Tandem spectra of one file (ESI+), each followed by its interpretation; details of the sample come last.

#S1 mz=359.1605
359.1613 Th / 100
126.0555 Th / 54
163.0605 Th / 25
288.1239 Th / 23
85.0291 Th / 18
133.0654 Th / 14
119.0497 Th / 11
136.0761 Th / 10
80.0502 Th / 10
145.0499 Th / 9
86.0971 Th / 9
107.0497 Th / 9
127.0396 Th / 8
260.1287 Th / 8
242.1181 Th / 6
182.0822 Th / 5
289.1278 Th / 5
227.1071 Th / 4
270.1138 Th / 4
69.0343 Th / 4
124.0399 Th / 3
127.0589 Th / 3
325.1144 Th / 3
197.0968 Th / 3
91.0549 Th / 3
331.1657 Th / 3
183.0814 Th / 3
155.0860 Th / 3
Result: Small ions: 155.0860 C12H11+, 136.0761 C8H10NO+, 127.0396 C6H7O3+, 126.0555 C6H8NO2+, 124.0399 C6H6NO2+, 107.0497 C7H7O+, 91.0549 C7H7+, 86.0971 C5H12N+, 85.0291 C4H5O2+, 80.0502 C5H6N+, 69.0343 C4H5O+. Formula candidates: C19H23N2O5+, score 0.30. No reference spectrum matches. It comes off at 307 s.

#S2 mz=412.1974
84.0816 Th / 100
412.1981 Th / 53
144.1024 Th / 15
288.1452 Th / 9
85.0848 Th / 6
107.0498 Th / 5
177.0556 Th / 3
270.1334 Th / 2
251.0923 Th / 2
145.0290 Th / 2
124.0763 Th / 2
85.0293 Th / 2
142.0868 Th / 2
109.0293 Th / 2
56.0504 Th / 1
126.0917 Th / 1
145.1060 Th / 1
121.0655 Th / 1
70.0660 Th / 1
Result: C20H30NO8+; most likely C20H29NO8 as [M+H]+. No structure assigned. Confidence 0.85. It comes off at 308 s.
Peak assignments: 84.0816 = C5H10N+ | 107.0498 = C7H7O+ | 144.1024 = C7H14NO2+ | 288.1452 = C13H22NO6+ loss of C7H8O2 | 412.1981 = C20H30NO8+ (precursor)

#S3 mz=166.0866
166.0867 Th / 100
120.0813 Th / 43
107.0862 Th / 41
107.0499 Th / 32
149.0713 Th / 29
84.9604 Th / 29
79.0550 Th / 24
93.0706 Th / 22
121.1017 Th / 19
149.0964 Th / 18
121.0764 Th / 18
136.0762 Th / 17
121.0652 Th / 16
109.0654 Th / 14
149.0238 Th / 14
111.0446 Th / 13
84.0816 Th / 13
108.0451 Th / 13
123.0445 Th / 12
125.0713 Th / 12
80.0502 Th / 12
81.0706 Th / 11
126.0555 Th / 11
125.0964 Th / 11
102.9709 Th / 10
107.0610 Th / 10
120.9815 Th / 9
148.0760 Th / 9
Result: C9H12NO2+; most likely C9H11NO2 as [M+H]+. No structure assigned. Confidence 0.84. It comes off at 309 s.
Peak assignments: 79.0550 = C6H7+ loss of C3H5NO2 | 80.0502 = C5H6N+ loss of C4H6O2 | 81.0706 = C6H9+ loss of C3H3NO2 | 84.0816 = C5H10N+ loss of C4H2O2 | 93.0706 = C7H9+ loss of C2H3NO2 | 107.0499 = C7H7O+ loss of C2H5NO | 107.0862 = C8H11+ loss of CHNO2 | 108.0451 = C6H6NO+ loss of C3H6O | 109.0654 = C7H9O+ loss of C2H3NO | 111.0446 = C6H7O2+ loss of C3H5N | 120.0813 = C8H10N+ loss of CH2O2 | 121.0652 = C8H9O+ loss of CH3NO | 123.0445 = C7H7O2+ loss of C2H5N | 126.0555 = C6H8NO2+ loss of C3H4 | 136.0762 = C8H10NO+ loss of CH2O | 148.0760 = C9H10NO+ loss of H2O | 166.0867 = C9H12NO2+ (precursor)

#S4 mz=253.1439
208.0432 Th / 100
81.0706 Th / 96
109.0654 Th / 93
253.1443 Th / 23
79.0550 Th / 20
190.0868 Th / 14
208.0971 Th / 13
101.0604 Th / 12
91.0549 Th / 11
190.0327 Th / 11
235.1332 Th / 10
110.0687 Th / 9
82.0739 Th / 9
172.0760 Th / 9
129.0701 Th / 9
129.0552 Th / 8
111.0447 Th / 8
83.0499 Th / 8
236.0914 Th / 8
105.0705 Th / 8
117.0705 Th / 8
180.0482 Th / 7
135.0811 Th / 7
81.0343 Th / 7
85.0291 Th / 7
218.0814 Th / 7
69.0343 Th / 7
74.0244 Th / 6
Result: The ion is C14H21O4+. Confidence 1.00. It comes off at 309 s.
Peak assignments: 69.0343 = C4H5O+ loss of C10H16O3 | 79.0550 = C6H7+ loss of C8H14O4 | 81.0343 = C5H5O+ loss of C9H16O3 | 81.0706 = C6H9+ loss of C8H12O4 | 83.0499 = C5H7O+ loss of C9H14O3 | 85.0291 = C4H5O2+ loss of C10H16O2 | 91.0549 = C7H7+ loss of C7H14O4 | 101.0604 = C5H9O2+ loss of C9H12O2 | 105.0705 = C8H9+ loss of C6H12O4 | 109.0654 = C7H9O+ loss of C7H12O3 | 111.0447 = C6H7O2+ loss of C8H14O2 | 117.0705 = C9H9+ loss of C5H12O4 | 129.0552 = C6H9O3+ loss of C8H12O | 129.0701 = C10H9+ loss of C4H12O4 | 135.0811 = C9H11O+ loss of C5H10O3 | 253.1443 = C14H21O4+ (precursor)

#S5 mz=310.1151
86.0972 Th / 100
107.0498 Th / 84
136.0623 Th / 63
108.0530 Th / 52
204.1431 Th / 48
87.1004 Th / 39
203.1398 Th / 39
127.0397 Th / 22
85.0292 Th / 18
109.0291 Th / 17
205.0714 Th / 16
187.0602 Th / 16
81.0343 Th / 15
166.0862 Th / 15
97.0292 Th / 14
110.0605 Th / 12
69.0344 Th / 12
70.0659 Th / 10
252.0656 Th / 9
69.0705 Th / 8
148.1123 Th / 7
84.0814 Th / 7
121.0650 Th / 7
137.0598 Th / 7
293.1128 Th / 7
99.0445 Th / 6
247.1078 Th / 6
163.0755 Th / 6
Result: C12H16N5O5+; most likely C12H15N5O5 as [M+H]+. No structure assigned. Confidence 0.78. It comes off at 309 s.
Peak assignments: 69.0344 = C4H5O+ | 69.0705 = C5H9+ | 70.0659 = C4H8N+ | 81.0343 = C5H5O+ | 84.0814 = C5H10N+ | 85.0292 = C4H5O2+ | 86.0972 = C5H12N+ | 97.0292 = C5H5O2+ | 99.0445 = C5H7O2+ | 107.0498 = C7H7O+ | 109.0291 = C6H5O2+ | 121.0650 = C8H9O+ loss of C4H7N5O4 | 127.0397 = C6H7O3+ loss of C6H9N5O2 | 136.0623 = C5H6N5+ loss of C7H10O5 | 137.0598 = C8H9O2+ loss of C4H7N5O3 | 148.1123 = C10H14N+ loss of C2H2N4O5
Possible structures for C12H15N5O5 [M+H]+ (probability): CC(=O)OCC1OC(n2cnc3c(N)ncnc32)C(O)C1O 14% | something else 86%

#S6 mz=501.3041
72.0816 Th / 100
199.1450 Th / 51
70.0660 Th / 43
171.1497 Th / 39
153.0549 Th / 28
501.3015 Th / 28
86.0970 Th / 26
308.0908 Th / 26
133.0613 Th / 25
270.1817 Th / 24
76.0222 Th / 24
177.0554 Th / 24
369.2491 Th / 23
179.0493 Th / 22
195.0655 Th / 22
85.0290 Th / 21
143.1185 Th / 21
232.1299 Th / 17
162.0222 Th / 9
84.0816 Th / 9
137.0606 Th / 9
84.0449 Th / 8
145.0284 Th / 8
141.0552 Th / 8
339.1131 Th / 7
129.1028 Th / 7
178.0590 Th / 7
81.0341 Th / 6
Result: Ion formula probably C22H41N6O7+. This ion alone may not settle the call. Confidence 0.68. It comes off at 310 s.
Peak assignments: 70.0660 = C4H8N+ | 72.0816 = C4H10N+ | 81.0341 = C5H5O+ | 84.0449 = C4H6NO+ | 84.0816 = C5H10N+ | 85.0290 = C4H5O2+ | 86.0970 = C5H12N+ | 129.1028 = C6H13N2O+ | 133.0613 = C4H9N2O3+ | 137.0606 = C8H9O2+ | 141.0552 = C7H9O3+ | 143.1185 = C7H15N2O+ | 145.0284 = C9H5O2+ | 153.0549 = C8H9O3+ | 171.1497 = C9H19N2O+ | 177.0554 = C10H9O3+ | 179.0493 = C13H7O+ | 195.0655 = C10H11O4+ | 199.1450 = C10H19N2O2+ | 232.1299 = C9H18N3O4+ | 270.1817 = C11H22N6O2+• | 501.3015 = C22H41N6O7+ (precursor)

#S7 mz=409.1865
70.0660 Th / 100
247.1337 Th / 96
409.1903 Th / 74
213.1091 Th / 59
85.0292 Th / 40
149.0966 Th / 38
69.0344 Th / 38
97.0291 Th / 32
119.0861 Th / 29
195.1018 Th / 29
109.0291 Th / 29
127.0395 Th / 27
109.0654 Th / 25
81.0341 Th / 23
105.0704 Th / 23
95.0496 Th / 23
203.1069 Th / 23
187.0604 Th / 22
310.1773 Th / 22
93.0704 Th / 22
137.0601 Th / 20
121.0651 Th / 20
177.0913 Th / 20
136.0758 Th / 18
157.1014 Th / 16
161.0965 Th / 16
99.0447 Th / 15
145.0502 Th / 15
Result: Neutral losses: C6H10O5 to 247.1337. Small ions: 161.0965 C11H13O+, 149.0966 C10H13O+, 145.0502 C6H9O4+, 127.0395 C6H7O3+, 121.0651 C8H9O+, 119.0861 C9H11+, 109.0654 C7H9O+, 109.0291 C6H5O2+, 105.0704 C8H9+, 99.0447 C5H7O2+, 97.0291 C5H5O2+, 95.0496 C6H7O+, 93.0704 C7H9+, 85.0292 C4H5O2+, 81.0341 C5H5O+, 70.0660 C4H8N+. No formula scored well. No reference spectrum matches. It comes off at 310 s.

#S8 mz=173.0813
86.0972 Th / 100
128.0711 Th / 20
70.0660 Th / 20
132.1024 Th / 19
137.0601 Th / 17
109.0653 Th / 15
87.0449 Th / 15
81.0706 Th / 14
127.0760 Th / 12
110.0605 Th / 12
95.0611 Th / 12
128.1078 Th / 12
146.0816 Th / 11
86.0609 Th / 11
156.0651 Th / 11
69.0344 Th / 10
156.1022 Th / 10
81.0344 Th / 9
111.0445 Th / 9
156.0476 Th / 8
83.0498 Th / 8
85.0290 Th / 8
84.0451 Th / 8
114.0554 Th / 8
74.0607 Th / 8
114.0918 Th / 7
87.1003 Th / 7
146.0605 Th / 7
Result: Neutral losses: 2 H2O to 137.0601, CH2O2 to 127.0760, CH2O2 + H2O to 109.0653. Small ions: 128.0711 C6H10NO2+, 127.0760 C7H11O2+, 114.0554 C5H8NO2+, 111.0445 C6H7O2+, 110.0605 C6H8NO+, 109.0653 C7H9O+, 95.0611 C5H7N2+, 87.0449 C4H7O2+, 85.0290 C4H5O2+, 83.0498 C5H7O+, 81.0706 C6H9+, 81.0344 C5H5O+, 70.0660 C4H8N+. No formula scored well. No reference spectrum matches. It comes off at 310 s.

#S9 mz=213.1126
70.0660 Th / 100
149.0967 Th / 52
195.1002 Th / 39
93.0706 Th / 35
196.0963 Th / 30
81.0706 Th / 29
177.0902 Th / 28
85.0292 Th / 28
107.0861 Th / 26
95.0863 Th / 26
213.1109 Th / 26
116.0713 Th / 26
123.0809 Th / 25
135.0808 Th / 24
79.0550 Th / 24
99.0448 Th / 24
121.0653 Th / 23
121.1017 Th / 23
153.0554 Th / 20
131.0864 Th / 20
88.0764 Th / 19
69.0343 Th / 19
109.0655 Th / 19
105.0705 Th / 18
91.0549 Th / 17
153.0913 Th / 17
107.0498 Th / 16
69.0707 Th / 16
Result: Neutral losses: C2H4O2 to 153.0913, CH2O2 + H2O to 149.0967, C5H8O4 to 81.0706. Small ions: 153.0554 C8H9O3+, 149.0967 C10H13O+, 135.0808 C9H11O+, 123.0809 C8H11O+, 121.1017 C9H13+, 121.0653 C8H9O+, 109.0655 C7H9O+, 107.0861 C8H11+, 107.0498 C7H7O+, 105.0705 C8H9+, 99.0448 C5H7O2+, 95.0863 C7H11+, 93.0706 C7H9+, 91.0549 C7H7+, 88.0764 C4H10NO+, 85.0292 C4H5O2+, 81.0706 C6H9+, 79.0550 C6H7+, 70.0660 C4H8N+, 69.0707 C5H9+, 69.0343 C4H5O+. No formula scored well. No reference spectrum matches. It comes off at 311 s.

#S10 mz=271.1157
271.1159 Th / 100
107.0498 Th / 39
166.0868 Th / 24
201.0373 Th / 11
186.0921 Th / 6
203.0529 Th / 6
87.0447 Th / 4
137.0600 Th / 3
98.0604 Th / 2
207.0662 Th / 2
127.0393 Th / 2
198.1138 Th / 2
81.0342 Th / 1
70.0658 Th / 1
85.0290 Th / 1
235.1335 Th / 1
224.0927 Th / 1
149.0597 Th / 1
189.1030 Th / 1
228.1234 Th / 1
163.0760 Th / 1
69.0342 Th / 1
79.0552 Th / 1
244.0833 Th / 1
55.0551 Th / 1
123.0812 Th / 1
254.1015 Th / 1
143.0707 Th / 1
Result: Ion formula probably C11H20NaO6+. Confidence 0.65. It comes off at 311 s.
Peak assignments: 87.0447 = C4H7O2+ loss of C7H13NaO4 | 107.0498 = C7H7O+ loss of C4H13NaO5 | 127.0393 = C6H7O3+ loss of C5H13NaO3 | 137.0600 = C8H9O2+ loss of C3H11NaO4 | 201.0373 = C6H10NaO6+ loss of C5H10 | 203.0529 = C6H12NaO6+ loss of C5H8 | 271.1159 = C11H20NaO6+ (precursor)

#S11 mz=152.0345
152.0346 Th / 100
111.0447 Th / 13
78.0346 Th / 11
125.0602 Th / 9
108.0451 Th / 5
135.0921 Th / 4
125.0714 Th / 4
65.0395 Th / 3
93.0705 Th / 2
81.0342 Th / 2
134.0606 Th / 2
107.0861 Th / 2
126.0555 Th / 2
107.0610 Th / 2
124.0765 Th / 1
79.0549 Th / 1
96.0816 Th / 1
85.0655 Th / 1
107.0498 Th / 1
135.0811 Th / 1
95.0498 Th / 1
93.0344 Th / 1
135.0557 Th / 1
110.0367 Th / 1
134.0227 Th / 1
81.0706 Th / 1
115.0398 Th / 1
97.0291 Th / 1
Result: Ion formula probably C7H6NO3+. It comes off at 311 s.

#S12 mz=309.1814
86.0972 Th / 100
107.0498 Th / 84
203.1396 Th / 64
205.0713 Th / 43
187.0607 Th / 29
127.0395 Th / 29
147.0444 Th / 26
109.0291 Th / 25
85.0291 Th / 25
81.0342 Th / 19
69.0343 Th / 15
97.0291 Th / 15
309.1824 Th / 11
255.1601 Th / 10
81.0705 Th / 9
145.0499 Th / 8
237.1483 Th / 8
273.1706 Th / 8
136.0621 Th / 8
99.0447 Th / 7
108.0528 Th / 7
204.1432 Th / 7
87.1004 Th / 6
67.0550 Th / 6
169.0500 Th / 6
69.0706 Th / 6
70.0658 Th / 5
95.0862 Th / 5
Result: C16H25N2O4+; most likely C16H24N2O4 as [M+H]+. No structure assigned. Class: Carboxylic acids and derivatives. Confidence 0.86. It comes off at 311 s.
Peak assignments: 67.0550 = C5H7+ | 69.0343 = C4H5O+ | 69.0706 = C5H9+ | 70.0658 = C4H8N+ | 81.0342 = C5H5O+ | 81.0705 = C6H9+ | 85.0291 = C4H5O2+ | 86.0972 = C5H12N+ | 95.0862 = C7H11+ | 97.0291 = C5H5O2+ | 99.0447 = C5H7O2+ | 107.0498 = C7H7O+ | 109.0291 = C6H5O2+ | 127.0395 = C6H7O3+ loss of C10H18N2O | 136.0621 = C4H10NO4+ loss of C12H15N | 145.0499 = C6H9O4+ loss of C10H16N2 | 147.0444 = C9H7O2+ loss of C7H18N2O2 | 169.0500 = C8H9O4+ loss of C8H16N2 | 203.1396 = C9H19N2O3+ loss of C7H6O | 255.1601 = C14H23O4+ loss of C2H2N2 | 309.1824 = C16H25N2O4+ (precursor)

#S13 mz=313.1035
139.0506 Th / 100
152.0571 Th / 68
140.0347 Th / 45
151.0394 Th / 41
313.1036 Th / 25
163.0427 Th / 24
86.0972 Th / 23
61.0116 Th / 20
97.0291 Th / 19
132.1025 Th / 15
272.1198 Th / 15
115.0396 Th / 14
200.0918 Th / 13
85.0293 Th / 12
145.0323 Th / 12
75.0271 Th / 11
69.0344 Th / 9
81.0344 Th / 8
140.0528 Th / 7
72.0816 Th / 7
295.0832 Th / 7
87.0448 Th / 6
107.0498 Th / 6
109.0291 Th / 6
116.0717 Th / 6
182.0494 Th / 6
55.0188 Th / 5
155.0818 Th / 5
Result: Small ions: 151.0394 C8H7O3+, 140.0347 C6H6NO3+, 139.0506 C6H7N2O2+, 132.1025 C6H14NO2+, 116.0717 C5H10NO2+, 115.0396 C5H7O3+, 109.0291 C6H5O2+, 107.0498 C7H7O+, 97.0291 C5H5O2+, 87.0448 C4H7O2+, 86.0972 C5H12N+, 85.0293 C4H5O2+, 81.0344 C5H5O+, 72.0816 C4H10N+, 69.0344 C4H5O+. No formula scored well. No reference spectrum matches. It comes off at 312 s.

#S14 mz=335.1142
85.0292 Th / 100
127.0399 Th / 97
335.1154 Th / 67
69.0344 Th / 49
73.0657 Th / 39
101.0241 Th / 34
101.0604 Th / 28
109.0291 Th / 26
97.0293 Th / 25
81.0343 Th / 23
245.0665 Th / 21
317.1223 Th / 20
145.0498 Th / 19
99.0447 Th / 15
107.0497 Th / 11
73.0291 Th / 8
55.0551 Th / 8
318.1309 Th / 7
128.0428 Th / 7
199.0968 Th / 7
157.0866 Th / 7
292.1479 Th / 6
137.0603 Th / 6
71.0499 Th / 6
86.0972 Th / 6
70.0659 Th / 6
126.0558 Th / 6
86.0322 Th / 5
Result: Small ions: 157.0866 C8H13O3+, 127.0399 C6H7O3+, 126.0558 C6H8NO2+, 109.0291 C6H5O2+, 107.0497 C7H7O+, 101.0604 C5H9O2+, 101.0241 C4H5O3+, 99.0447 C5H7O2+, 97.0293 C5H5O2+, 86.0972 C5H12N+, 85.0292 C4H5O2+, 81.0343 C5H5O+, 73.0657 C4H9O+, 73.0291 C3H5O2+, 71.0499 C4H7O+, 70.0659 C4H8N+, 69.0344 C4H5O+. Formula candidates: C17H19O7+, score 0.40. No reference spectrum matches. It comes off at 312 s.

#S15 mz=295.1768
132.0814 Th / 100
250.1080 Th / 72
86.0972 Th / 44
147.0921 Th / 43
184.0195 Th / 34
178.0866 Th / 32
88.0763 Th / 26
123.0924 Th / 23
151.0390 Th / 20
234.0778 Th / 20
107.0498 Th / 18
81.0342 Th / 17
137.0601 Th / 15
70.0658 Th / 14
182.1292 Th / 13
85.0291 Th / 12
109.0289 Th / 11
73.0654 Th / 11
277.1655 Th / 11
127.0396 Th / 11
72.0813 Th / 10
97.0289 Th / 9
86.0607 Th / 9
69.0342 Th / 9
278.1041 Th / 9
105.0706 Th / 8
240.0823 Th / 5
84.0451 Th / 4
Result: Ion formula probably C14H23N4O3+. This spectrum alone may not be enough to confirm it. Confidence 0.67. It comes off at 312 s.
Peak assignments: 69.0342 = C4H5O+ | 70.0658 = C4H8N+ | 72.0813 = C4H10N+ | 73.0654 = C4H9O+ | 81.0342 = C5H5O+ | 84.0451 = C4H6NO+ | 85.0291 = C4H5O2+ | 86.0607 = C4H8NO+ | 86.0972 = C5H12N+ | 88.0763 = C4H10NO+ | 97.0289 = C5H5O2+ loss of C9H18N4O | 105.0706 = C8H9+ loss of C6H14N4O3 | 107.0498 = C7H7O+ loss of C7H16N4O2 | 109.0289 = C6H5O2+ loss of C8H18N4O | 123.0924 = C7H11N2+ loss of C7H12N2O3 | 127.0396 = C6H7O3+ loss of C8H16N4 | 132.0814 = C9H10N+ loss of C5H13N3O3 | 137.0601 = C8H9O2+ loss of C6H14N4O | 147.0921 = C9H11N2+ loss of C5H12N2O3 | 151.0390 = C8H7O3+ loss of C6H16N4 | 178.0866 = C10H12NO2+ loss of C4H11N3O | 182.1292 = C9H16N3O+ loss of C5H7NO2
Possible structures for C14H22N4O3 [M+H]+ (probability): N=C(N)NCCCCNC(=O)CCc1cc(O)cc(O)c1 (in silico) 10% | something else 90%

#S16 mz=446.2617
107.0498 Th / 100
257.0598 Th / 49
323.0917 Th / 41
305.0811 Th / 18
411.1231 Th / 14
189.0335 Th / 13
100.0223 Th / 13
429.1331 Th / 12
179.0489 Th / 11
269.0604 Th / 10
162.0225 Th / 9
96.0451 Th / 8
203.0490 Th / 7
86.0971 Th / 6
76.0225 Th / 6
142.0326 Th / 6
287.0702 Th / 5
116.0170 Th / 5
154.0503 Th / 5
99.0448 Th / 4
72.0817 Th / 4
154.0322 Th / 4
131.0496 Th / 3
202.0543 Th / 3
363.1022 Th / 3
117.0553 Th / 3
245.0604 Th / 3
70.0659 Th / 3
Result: Small ions: 107.0498 C7H7O+, 96.0451 C5H6NO+, 86.0971 C5H12N+. No formula scored well. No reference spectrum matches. It comes off at 313 s.

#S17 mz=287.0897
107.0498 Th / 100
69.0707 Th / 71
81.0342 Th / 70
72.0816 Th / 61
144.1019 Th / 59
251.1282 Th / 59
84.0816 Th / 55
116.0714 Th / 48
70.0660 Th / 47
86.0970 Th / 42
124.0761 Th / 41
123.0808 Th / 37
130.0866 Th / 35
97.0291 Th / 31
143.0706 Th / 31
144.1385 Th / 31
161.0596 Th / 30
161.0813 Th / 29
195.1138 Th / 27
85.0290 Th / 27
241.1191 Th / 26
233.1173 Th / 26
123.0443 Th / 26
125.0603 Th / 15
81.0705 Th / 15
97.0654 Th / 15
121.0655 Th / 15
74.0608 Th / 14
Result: Small ions: 143.0706 C7H11O3+, 130.0866 C6H12NO2+, 125.0603 C7H9O2+, 124.0761 C7H10NO+, 123.0808 C8H11O+, 121.0655 C8H9O+, 116.0714 C5H10NO2+, 107.0498 C7H7O+, 97.0654 C6H9O+, 97.0291 C5H5O2+, 86.0970 C5H12N+, 85.0290 C4H5O2+, 84.0816 C5H10N+, 81.0705 C6H9+, 81.0342 C5H5O+, 74.0608 C3H8NO+, 72.0816 C4H10N+, 70.0660 C4H8N+, 69.0707 C5H9+. No formula scored well. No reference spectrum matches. It comes off at 313 s.

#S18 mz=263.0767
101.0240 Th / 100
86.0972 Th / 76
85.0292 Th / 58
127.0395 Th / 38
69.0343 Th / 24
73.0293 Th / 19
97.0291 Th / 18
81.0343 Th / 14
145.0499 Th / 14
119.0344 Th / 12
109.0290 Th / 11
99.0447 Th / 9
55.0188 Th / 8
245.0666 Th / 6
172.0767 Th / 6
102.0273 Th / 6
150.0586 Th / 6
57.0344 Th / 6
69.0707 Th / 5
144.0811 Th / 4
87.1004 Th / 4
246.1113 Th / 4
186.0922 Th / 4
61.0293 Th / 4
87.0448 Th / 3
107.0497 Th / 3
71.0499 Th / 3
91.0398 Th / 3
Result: Neutral losses: C6H10O5 to 101.0240. Small ions: 127.0395 C6H7O3+, 119.0344 C4H7O4+, 109.0290 C6H5O2+, 101.0240 C4H5O3+, 99.0447 C5H7O2+, 97.0291 C5H5O2+, 85.0292 C4H5O2+, 81.0343 C5H5O+, 73.0293 C3H5O2+, 69.0707 C5H9+, 69.0343 C4H5O+. No formula scored well. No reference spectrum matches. It comes off at 314 s.

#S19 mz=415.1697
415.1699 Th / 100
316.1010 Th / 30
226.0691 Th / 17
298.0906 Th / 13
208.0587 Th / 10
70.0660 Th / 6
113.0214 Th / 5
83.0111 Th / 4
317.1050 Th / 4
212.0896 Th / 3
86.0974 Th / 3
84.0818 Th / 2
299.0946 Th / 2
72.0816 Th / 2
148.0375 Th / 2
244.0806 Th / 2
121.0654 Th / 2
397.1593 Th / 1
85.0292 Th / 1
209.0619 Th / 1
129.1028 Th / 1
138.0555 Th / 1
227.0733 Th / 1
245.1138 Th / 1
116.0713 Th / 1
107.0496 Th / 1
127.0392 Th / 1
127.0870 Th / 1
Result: C16H28N2NaO9+; most likely C16H28N2O9 as [M+Na]+. No structure assigned. Confidence 0.98. It comes off at 315 s.
Peak assignments: 70.0660 = C4H8N+ | 72.0816 = C4H10N+ | 83.0111 = C2H4NaO2+ | 84.0818 = C5H10N+ | 85.0292 = C4H5O2+ | 86.0974 = C5H12N+ | 113.0214 = C3H6NaO3+ | 121.0654 = C8H9O+ | 129.1028 = C6H13N2O+ | 138.0555 = C7H8NO2+ | 148.0375 = C6H7NNaO2+ | 208.0587 = C8H11NNaO4+ | 212.0896 = C8H15NNaO4+ | 226.0691 = C8H13NNaO5+ loss of C8H15NO4 | 244.0806 = C8H15NNaO6+ loss of C8H13NO3 | 298.0906 = C11H17NNaO7+ loss of C5H11NO2 | 397.1593 = C16H26N2NaO8+ loss of H2O | 415.1699 = C16H28N2NaO9+ (precursor)
Possible structures for C16H28N2O9 [M+Na]+ (probability): CC(=O)NC1C(O)OC(CO)C(O)C1OC(C)C(=O)NC(C(=O)O)C(C)C (in silico) 11% | CC(=O)NC(C=O)C(OC(C)C(=O)NC(C(=O)O)C(C)C)C(O)C(O)CO (in silico) 7% | something else 82%

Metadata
Source: Cyrtopodium glutiniferum
Mass spectrometer: Q Exactive Plus
Preparation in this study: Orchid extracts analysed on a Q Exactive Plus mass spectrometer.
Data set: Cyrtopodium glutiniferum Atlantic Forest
